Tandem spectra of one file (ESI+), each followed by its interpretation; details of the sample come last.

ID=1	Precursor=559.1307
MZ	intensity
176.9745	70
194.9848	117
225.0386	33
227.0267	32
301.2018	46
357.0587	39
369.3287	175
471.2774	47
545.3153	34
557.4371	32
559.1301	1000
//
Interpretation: Ion formula probably C26H25ClN6NaO3S+. This scan alone may not settle the call. Elutes at 6.2 min.

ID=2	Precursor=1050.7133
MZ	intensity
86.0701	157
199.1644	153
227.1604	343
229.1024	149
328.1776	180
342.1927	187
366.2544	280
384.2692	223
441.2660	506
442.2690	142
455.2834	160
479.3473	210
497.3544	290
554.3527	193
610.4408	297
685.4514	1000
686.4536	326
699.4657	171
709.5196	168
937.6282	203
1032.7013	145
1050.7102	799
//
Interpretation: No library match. Formula: undetermined. Neutral losses: H2O to 1032.7013. Elutes at 6.4 min.

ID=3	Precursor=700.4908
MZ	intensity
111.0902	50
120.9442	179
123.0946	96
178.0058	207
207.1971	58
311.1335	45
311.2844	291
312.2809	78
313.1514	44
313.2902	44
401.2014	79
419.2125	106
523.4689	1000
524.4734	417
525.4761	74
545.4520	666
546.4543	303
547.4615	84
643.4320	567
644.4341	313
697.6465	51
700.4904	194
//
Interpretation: C36H72NNaO8P+; most likely C36H72NO8P as [M+Na]+. No structure assigned. Class: Glycerophospholipids. Estimated probability 0.74. Elutes at 6.8 min.
Structure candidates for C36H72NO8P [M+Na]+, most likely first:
  CCCCCCCCCCCCCCC(=O)OCC(COP(=O)(O)OCCNC)OC(=O)CCCCCCCCCCCCCC: 0.30
  CCCCCCCCCCCCCCCC(=O)OC(COC(=O)CCCCCCCCCCCCC)COP(=O)(O)OCCNC: 0.13
  CCCCCCCCCCCCCCCC(=O)OCC(COP(=O)(O)OCCNC)OC(=O)CCCCCCCCCCCCC: 0.09
  something else: 0.48
Assigned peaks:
  523.4689 C31H64NaO4+
  643.4320 C33H65NaO8P+ loss of C3H7N
  700.4904 C36H72NNaO8P+ (precursor)

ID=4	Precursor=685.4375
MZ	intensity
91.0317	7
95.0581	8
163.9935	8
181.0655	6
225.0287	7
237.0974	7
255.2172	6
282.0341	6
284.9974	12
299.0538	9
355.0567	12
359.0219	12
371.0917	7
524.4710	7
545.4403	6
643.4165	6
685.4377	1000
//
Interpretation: Composition C42H63NaO4P+; not identified further. Another ion of the same compound would help confirm this. Elutes at 6.9 min.

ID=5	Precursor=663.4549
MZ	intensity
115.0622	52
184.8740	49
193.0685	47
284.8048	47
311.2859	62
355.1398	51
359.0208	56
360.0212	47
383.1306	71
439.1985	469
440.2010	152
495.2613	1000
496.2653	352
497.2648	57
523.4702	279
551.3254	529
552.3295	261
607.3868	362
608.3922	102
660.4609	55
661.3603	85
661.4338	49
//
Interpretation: Composition C42H64O4P+; not identified further. This scan alone may not settle the call. Elutes at 6.9 min.

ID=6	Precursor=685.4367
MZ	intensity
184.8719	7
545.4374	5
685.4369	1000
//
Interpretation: Composition C42H63NaO4P+; not identified further. Another ion of the same compound would help confirm this. Elutes at 7.0 min.

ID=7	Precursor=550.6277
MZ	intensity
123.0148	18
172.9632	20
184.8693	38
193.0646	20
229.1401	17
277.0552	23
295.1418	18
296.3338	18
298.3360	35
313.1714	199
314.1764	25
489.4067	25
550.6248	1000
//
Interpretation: Reads as inorganic or metal-containing ion. This scan alone may not settle the call. Estimated probability 0.75. Elutes at 7.4 min.

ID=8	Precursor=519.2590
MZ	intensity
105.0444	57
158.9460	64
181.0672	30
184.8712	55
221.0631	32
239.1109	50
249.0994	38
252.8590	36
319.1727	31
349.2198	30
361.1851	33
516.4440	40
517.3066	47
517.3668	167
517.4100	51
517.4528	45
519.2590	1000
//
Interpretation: Ion formula probably C27H34F3N4O3+. This scan alone may not settle the call. Elutes at 7.6 min.

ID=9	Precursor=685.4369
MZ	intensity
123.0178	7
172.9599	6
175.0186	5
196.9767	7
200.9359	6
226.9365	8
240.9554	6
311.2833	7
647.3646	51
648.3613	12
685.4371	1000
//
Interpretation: Ion formula probably C42H63NaO4P+. Another ion of the same compound would help confirm this. Elutes at 7.7 min.

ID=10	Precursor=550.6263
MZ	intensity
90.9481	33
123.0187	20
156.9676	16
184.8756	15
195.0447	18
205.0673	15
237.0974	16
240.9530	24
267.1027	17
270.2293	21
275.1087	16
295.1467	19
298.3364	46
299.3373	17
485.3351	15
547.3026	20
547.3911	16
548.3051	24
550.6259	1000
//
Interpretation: Reads as inorganic or metal-containing ion. This scan alone may not settle the call. Estimated probability 0.78. Elutes at 7.9 min.

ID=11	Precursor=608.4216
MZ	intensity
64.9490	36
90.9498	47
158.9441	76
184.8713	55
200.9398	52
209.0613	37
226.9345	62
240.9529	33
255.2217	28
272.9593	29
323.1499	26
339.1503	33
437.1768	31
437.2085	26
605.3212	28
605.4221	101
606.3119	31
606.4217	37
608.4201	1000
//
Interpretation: Ion formula probably C31H64NO6P2+. This scan alone may not settle the call. Elutes at 7.9 min.

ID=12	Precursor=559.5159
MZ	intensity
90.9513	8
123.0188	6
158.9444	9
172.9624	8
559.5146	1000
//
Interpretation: Reads as inorganic or metal-containing ion. Estimated probability 0.65. Elutes at 8.6 min.

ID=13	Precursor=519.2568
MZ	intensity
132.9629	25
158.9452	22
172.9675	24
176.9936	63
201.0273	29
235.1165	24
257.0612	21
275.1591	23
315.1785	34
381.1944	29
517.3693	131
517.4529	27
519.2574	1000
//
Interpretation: Composition C27H34F3N4O3+; not identified further. This scan alone may not settle the call. Elutes at 8.8 min.

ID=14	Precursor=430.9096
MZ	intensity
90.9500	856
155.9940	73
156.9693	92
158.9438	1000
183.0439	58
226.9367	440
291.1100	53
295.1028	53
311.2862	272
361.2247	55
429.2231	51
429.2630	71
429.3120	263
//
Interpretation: Reads as inorganic or metal-containing ion. Estimated probability 0.80. Elutes at 8.8 min.

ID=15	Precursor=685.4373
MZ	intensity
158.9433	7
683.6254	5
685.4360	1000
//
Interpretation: Ion formula probably C42H63NaO4P+. Another ion of the same compound would help confirm this. Elutes at 8.9 min.

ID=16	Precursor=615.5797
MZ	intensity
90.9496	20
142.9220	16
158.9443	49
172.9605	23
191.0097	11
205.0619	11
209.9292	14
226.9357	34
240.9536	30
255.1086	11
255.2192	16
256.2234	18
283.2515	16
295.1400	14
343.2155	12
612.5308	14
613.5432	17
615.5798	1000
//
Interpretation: Ion formula probably C38H76N2NaO2+. This scan alone may not settle the call. Elutes at 8.9 min.

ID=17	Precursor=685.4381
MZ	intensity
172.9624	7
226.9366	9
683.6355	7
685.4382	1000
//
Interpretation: Ion formula probably C42H63NaO4P+. Another ion of the same compound would help confirm this. Elutes at 8.9 min.

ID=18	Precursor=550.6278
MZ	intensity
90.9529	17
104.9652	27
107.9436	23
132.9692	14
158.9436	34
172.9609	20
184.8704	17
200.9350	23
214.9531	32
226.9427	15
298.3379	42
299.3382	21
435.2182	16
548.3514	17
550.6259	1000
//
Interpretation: Reads as inorganic or metal-containing ion. Estimated probability 0.80. Elutes at 9.2 min.

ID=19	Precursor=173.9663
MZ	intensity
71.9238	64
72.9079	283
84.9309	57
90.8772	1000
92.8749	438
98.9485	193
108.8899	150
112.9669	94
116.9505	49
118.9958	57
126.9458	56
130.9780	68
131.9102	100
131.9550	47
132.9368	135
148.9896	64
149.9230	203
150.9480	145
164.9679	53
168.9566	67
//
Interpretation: Reads as inorganic or metal-containing ion. Estimated probability 0.80. Elutes at 9.5 min.

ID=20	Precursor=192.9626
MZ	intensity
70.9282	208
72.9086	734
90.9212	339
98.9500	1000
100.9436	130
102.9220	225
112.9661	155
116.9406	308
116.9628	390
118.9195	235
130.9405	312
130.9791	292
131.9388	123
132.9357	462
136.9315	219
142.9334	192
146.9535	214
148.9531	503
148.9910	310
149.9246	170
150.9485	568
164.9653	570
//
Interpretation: Reads as inorganic or metal-containing ion. Estimated probability 0.80. Elutes at 9.5 min.

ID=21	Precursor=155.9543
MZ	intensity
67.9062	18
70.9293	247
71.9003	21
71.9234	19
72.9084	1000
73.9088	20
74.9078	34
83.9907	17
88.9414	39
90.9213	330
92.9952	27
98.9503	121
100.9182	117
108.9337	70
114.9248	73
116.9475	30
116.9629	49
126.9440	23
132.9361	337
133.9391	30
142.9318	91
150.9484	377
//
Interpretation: Reads as inorganic or metal-containing ion. Estimated probability 0.80. Elutes at 9.5 min.

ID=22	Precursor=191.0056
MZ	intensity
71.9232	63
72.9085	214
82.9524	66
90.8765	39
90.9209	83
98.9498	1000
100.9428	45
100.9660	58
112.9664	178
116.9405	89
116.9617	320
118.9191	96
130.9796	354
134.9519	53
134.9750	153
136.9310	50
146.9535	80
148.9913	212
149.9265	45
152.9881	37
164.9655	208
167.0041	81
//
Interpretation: Reads as inorganic or metal-containing ion. Estimated probability 0.80. Elutes at 9.5 min.

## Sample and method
Sample origin: Staphylococcus sp.
Instrument: impact HD
Run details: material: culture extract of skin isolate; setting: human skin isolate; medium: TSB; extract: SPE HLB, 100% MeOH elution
Data set: Human Skin Microbiome Isolates
Keywords: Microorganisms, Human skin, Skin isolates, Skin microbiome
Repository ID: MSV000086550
